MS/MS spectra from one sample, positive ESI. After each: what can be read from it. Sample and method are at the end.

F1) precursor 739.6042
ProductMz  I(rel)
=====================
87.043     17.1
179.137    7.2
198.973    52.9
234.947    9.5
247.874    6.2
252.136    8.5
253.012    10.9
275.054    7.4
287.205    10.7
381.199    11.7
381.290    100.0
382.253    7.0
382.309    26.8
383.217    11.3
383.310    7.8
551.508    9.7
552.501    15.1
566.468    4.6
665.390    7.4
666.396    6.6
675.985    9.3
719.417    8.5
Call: Tentative composition C42H84NaO8+. A better scan would help confirm this. Some main peaks are unassigned, so the spectrum may be mixed. Eluted at 7.9 min.

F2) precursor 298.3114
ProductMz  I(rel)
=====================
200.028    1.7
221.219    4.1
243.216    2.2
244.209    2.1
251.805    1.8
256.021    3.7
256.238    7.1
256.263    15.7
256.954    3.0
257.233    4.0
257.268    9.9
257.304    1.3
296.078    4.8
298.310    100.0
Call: Mass differences fit C3H6 to 256.263. The ion is C19H40NO+. A better scan would help confirm this. Eluted at 8.0 min.

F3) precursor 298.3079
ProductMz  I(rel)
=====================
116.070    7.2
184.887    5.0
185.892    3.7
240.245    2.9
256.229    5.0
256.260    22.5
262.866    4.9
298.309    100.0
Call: Mass differences fit C3H6 to 256.260. The ion is C19H40NO+. A better scan would help confirm this. Eluted at 8.0 min.

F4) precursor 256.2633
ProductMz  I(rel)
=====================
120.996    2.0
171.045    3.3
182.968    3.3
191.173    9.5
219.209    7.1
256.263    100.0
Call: Tentative composition C16H34NO+. Eluted at 8.0 min.

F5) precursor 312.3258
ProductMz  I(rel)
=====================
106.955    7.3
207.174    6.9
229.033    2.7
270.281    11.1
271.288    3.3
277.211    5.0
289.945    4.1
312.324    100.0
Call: Mass differences fit C3H6 to 270.281. Tentative composition C20H42NO+. Eluted at 8.1 min.

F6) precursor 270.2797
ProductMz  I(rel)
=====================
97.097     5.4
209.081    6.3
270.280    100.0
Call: Tentative composition C17H36NO+. A better scan would help confirm this. Eluted at 8.2 min.

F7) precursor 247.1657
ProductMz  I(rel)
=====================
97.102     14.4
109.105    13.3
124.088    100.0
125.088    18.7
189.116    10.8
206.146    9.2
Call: Tentative composition C16H23O2+. A better scan would help confirm this. Eluted at 8.2 min.

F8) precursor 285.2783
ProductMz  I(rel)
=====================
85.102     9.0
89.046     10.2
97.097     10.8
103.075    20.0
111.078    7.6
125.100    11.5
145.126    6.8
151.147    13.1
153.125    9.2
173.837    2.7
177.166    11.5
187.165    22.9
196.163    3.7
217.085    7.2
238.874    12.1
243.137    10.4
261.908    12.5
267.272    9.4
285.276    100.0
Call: The ion is C18H37O2+. Eluted at 8.2 min.

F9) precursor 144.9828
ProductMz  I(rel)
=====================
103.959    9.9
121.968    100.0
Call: The ion is C5H2N2NaS+. A better scan would help confirm this. Some main peaks are unassigned, so the spectrum may be mixed. Eluted at 8.3 min.

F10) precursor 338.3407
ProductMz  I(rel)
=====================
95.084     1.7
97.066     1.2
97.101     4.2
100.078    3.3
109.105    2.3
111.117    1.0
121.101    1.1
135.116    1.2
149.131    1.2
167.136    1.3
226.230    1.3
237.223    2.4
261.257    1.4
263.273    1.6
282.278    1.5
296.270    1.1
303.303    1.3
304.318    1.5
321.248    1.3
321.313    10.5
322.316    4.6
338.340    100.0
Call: Mass differences fit NH3 to 321.313, H2O + NH3 to 303.303, C4H8 to 282.278. C22H44NO+; most likely C22H43NO as [M+H]+. No structure assigned. Eluted at 8.4 min.

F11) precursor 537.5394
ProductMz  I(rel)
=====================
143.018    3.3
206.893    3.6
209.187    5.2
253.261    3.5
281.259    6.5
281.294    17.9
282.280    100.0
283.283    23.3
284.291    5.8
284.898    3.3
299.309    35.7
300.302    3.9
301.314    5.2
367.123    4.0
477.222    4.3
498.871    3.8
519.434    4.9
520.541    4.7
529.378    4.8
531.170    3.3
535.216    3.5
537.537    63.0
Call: Tentatively N-[2-(hexadecanoylamino)ethyl]hexadecanamide, CCCCCCCCCCCCCCCC(=O)NCCNC(=O)CCCCCCCCCCCCCCC or a related isomer (C34H68N2O2, [M+H]+). Likely class: Fatty Acyls. Eluted at 8.5 min.
Ranked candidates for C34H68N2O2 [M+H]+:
- 0.69 N-[2-(hexadecanoylamino)ethyl]hexadecanamide, CCCCCCCCCCCCCCCC(=O)NCCNC(=O)CCCCCCCCCCCCCCC
- 0.31 not listed

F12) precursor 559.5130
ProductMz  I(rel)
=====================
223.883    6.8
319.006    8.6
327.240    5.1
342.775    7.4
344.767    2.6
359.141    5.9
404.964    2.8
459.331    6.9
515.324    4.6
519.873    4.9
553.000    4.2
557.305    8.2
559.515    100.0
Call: The ion is C34H68N2NaO2+. Another ion of the same compound would help confirm this. Eluted at 8.5 min.

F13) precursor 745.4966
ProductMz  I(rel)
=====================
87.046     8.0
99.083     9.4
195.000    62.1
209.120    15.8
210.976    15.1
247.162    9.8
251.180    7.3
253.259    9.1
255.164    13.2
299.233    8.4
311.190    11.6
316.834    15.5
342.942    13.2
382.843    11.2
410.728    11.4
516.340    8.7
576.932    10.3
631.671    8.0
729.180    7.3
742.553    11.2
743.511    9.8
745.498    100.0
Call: Tentative composition C38H75NaO10P+. Eluted at 8.6 min.

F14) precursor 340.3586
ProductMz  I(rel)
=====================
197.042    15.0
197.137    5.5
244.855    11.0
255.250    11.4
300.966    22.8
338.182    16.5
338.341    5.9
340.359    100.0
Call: Tentative composition C22H46NO+. A better scan would help confirm this. Eluted at 8.7 min.

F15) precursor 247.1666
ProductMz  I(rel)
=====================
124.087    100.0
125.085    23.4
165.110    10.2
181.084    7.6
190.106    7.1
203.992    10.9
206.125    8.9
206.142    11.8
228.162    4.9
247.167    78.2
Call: The ion is C12H19N6+. A better scan would help confirm this. Eluted at 8.8 min.

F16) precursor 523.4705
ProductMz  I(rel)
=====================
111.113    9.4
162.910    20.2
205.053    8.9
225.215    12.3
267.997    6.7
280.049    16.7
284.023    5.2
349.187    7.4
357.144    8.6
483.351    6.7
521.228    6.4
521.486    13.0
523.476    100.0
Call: The ion is C33H63O4+. Another ion of the same compound would help confirm this. Eluted at 8.8 min.

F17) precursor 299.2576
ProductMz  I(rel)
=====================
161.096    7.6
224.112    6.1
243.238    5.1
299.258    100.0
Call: Tentative composition C18H35O3+. A better scan would help confirm this. Eluted at 8.8 min.

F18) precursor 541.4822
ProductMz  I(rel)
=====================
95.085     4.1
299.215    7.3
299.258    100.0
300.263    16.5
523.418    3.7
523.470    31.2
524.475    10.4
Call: Mass differences fit H2O to 523.470. Tentative composition C33H65O5+. A better scan would help confirm this. Eluted at 8.8 min.

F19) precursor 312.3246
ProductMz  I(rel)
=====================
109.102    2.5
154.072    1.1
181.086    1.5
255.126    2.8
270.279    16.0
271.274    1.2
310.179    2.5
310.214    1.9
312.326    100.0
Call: Mass differences fit C3H6 to 270.279. Tentative composition C20H42NO+. Eluted at 8.9 min.

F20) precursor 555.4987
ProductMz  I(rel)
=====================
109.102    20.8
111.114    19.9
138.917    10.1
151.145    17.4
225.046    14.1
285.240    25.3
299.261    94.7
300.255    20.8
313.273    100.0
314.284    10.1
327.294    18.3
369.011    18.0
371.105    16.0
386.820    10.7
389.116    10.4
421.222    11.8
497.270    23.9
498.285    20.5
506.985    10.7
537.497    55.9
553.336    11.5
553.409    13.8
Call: Tentative composition C34H67O5+. Eluted at 9.1 min.

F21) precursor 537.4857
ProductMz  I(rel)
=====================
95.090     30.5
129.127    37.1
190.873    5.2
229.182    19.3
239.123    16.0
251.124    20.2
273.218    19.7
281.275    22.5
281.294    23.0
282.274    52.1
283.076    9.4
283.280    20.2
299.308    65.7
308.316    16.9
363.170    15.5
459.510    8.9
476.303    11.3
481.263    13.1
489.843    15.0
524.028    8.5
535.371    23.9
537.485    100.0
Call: Tentative composition C34H65O4+. Another ion of the same compound would help confirm this. Some main peaks are unassigned, so the spectrum may be mixed. Eluted at 9.1 min.

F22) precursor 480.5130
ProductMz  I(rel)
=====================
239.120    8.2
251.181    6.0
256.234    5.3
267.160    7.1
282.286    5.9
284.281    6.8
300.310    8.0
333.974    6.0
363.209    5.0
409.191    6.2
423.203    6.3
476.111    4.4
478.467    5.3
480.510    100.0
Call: Tentative composition C32H66NO+. A better scan would help confirm this. Eluted at 9.1 min.

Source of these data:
Sample origin: Staphylococcus aureus
MS platform: maXis
Extract: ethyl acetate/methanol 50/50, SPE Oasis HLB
Clinical group: atopic dermatitis
Material: bacterial isolate extract
Study: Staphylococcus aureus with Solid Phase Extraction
